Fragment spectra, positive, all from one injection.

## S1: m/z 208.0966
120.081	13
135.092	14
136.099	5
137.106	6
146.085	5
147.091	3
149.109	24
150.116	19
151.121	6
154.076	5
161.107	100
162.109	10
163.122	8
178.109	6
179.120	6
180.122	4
Ion formula C11H14NO3+; adduct and structure open. A better scan would help confirm this. Some main peaks are unassigned, so the spectrum may be mixed. tR 3.4 min.

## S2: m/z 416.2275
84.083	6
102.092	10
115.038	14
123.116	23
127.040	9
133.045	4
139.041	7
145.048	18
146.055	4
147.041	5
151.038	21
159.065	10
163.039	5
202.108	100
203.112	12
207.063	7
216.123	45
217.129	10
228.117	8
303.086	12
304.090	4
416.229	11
Ion C20H34NO8+, likely [M+H]+ of C20H33NO8; structure open. A better scan would help confirm this. Estimated probability 0.88. tR 3.4 min.
Structure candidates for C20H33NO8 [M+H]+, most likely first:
  0.17 COC(=O)CCC(=O)OC1CC(C)(C)N(CCOC(=O)CCC(=O)O)C(C)(C)C1 (in silico)
  0.83 not listed

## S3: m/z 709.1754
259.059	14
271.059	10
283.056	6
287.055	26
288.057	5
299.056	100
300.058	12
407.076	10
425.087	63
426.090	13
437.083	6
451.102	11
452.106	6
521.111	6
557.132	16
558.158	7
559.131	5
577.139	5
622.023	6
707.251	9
Ion C35H33O16+, likely [M+H]+ of C35H32O16; structure open. tR 3.6 min.

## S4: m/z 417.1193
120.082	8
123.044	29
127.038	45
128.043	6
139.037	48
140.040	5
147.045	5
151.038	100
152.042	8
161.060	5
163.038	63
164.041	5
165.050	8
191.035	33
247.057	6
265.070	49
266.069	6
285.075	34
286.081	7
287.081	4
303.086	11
Ion formula probably C21H21O9+. Estimated probability 0.66. tR 3.6 min.

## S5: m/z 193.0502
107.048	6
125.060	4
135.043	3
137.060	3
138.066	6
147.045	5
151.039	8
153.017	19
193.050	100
Precursor loses C2H2O to 151.039, CH2O2 to 147.045. No formula scored well. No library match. tR 4.2 min.

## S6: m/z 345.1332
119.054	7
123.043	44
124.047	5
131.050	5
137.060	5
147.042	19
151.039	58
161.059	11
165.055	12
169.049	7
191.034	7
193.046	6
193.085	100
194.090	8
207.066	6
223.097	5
Ion C19H21O6+, likely [M+H]+ of C19H20O6; structure open. Estimated probability 0.81. tR 4.3 min.

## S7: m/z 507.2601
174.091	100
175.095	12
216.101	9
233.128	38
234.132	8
Formula candidates: C28H35N4O5+, score 0.15. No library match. tR 4.6 min.

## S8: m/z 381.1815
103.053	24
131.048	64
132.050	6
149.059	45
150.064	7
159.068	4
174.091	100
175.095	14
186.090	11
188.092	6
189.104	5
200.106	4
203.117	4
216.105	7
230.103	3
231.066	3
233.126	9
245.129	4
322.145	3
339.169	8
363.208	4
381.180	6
Main product ions: 174.091 C11H12NO+, 149.059 C9H9O2+, 131.048 C9H7O+. Ion C22H25N2O4+, likely [M+H]+ of C22H24N2O4; structure open. Estimated probability 0.85. tR 4.8 min.

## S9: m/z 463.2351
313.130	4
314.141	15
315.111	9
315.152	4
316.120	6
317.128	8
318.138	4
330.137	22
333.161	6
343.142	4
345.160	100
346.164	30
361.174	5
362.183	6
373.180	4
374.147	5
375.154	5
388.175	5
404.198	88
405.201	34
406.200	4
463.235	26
Peaks explained: 345.160 C22H21N2O2+, 317.128 C20H17N2O2+, 315.111 C20H15N2O2+. Ion formula probably C26H31N4O4+. tR 4.9 min.

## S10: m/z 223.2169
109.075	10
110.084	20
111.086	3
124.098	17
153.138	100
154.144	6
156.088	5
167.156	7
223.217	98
Ion formula probably C14H27N2+. This spectrum alone may not be enough to confirm it. Estimated probability 0.84. tR 4.9 min.

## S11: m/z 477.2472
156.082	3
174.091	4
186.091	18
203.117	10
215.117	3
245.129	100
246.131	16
Main product ions: 245.129 C14H17N2O2+, 203.117 C12H15N2O+, 186.091 C12H12NO+. Ion formula probably C27H33N4O4+. Likely class: Indoles and derivatives. Estimated probability 0.71. tR 5.0 min.

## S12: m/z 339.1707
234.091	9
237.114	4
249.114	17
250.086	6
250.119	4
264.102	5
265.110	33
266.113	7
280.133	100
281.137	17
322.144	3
Ion C20H23N2O3+, likely [M+H]+ of C20H22N2O3; structure open. Likely class: Indoles and derivatives. Estimated probability 0.78. tR 5.4 min.
Structure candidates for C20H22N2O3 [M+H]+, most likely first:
  0.38 COc1ccc(-c2[nH]c3ccc(OC)cc3c2CCNC(C)=O)cc1
  0.62 not listed

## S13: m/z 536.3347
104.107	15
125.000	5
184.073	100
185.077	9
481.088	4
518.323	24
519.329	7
Precursor loses H2O to 518.323. Ion C26H51NO8P+, likely [M+H]+ of C26H50NO8P; structure open. Likely class: Glycerophospholipids. Estimated probability 0.79. tR 5.8 min.

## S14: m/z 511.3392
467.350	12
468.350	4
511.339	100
Precursor loses CO2 to 467.350. [M+Na]+ of C30H48O5; a weak lead is Asiatic Acid, CC1CCC2(C(=O)O)CCC3(C)C(=CCC4C5(C)CC(O)C(O)C(C)(CO)C5CCC43C)C2C1C or something close to it. Likely class: Prenol lipids. Estimated probability 0.57. tR 6.1 min.
Structure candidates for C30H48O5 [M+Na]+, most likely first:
  0.48 Asiatic Acid, CC1CCC2(C(=O)O)CCC3(C)C(=CCC4C5(C)CC(O)C(O)C(C)(CO)C5CCC43C)C2C1C
  0.17 bayogenin, CC1(C)CCC2(C(=O)O)CCC3(C)C(=CCC4C5(C)CC(O)C(O)C(C)(CO)C5CCC43C)C2C1
  0.10 euscaphic acid, CC1CCC2(C(=O)O)CCC3(C)C(=CCC4C5(C)CC(O)C(O)C(C)(C)C5CCC43C)C2C1(C)O
  0.10 uncaric acid, CC1CCC2(C(=O)O)CCC3(C)C(=CCC4C5(C)CCC(O)C(C)(C)C5C(O)CC43C)C2C1(C)O
  0.03 arjunic acid, CC1(C)CCC2(C(=O)O)CCC3(C)C(=CCC4C5(C)CC(O)C(O)C(C)(C)C5CCC43C)C2C1O
  0.12 not listed

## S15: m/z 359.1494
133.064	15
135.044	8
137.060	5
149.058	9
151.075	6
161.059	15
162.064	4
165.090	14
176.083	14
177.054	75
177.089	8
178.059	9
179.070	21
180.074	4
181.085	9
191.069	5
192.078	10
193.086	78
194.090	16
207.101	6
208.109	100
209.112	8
Ion C20H23O6+, likely [M+H]+ of C20H22O6; structure open. Estimated probability 0.75. tR 6.2 min.
Structure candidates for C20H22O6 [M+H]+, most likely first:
  0.15 COc1cc(C2Oc3cc(C(C)=O)ccc3OC2C)cc(OC)c1OC (in silico)
  0.85 not listed

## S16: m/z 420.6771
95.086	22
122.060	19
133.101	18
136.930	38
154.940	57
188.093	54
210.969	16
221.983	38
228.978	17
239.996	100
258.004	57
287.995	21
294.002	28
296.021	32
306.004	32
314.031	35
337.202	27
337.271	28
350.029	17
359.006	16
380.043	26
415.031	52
By mass alone: 133.101 C10H13+, 122.060 C7H8NO+. No formula scored well. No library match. tR 6.5 min.

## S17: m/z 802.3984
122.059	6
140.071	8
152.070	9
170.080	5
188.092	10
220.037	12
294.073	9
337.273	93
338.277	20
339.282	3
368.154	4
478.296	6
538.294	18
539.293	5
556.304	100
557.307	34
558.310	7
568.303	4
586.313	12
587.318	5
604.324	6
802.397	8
By mass alone: 152.070 C8H10NO2+, 140.071 C7H10NO2+. No formula scored well. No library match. tR 6.5 min.

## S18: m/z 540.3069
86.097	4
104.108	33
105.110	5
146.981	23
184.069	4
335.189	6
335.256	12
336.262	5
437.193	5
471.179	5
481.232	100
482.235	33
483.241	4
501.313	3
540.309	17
Precursor loses C3H9N to 481.232. Ion C26H48NNaO7P+, likely [M+Na]+ of C26H48NO7P; structure open. Likely class: Glycerophospholipids. Estimated probability 0.97. tR 6.5 min.

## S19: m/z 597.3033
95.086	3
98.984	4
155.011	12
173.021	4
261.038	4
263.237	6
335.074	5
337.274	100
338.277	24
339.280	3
Peaks explained: 337.274 C21H37O3+, 335.074 C9H20O11P+, 263.237 C18H31O+, 261.038 C6H14O9P+, 155.011 C3H8O5P+. A weak lead: LPI 18:2, C27H49O12P, [M+H]+. Estimated probability 0.67. tR 6.5 min.

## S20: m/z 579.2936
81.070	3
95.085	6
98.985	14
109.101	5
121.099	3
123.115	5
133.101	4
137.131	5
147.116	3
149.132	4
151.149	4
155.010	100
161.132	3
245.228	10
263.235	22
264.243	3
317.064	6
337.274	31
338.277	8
Assigned ions: 337.274 C21H37O3+, 155.010 C3H8O5P+. Ion formula probably C27H48O11P+. Likely class: Glycerophospholipids. Estimated probability 0.80. tR 6.5 min.

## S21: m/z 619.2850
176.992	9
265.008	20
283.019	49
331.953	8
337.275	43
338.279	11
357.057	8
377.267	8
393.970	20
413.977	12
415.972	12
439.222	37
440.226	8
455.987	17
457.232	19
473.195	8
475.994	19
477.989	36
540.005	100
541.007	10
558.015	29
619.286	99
Precursor loses C6H10O5 to 457.232, C6H12O6 to 439.222. Ion formula C27H49NaO12P+; adduct and structure open. tR 6.5 min.

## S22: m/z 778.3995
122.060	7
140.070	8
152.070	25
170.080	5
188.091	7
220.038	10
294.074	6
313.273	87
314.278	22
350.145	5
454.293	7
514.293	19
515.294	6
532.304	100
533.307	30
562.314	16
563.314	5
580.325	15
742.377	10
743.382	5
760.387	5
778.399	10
By mass alone: 140.070 C7H10NO2+, 122.060 C7H8NO+. No formula scored well. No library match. tR 6.6 min.

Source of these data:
Source given for the study: food metagenome
Acquired on: maXis
Preparation in this study: Standard ethanol extraction of food; C18 reversed-phase UHPLC; Bruker maXis Impact qTOF, positive polarity LC-MS/MS.
Sample metadata: method: C18 UHPLC, positive mode, maXis Impact; extract: ethanol
Title: GFOP - Food - plate25 complex mixed
Repository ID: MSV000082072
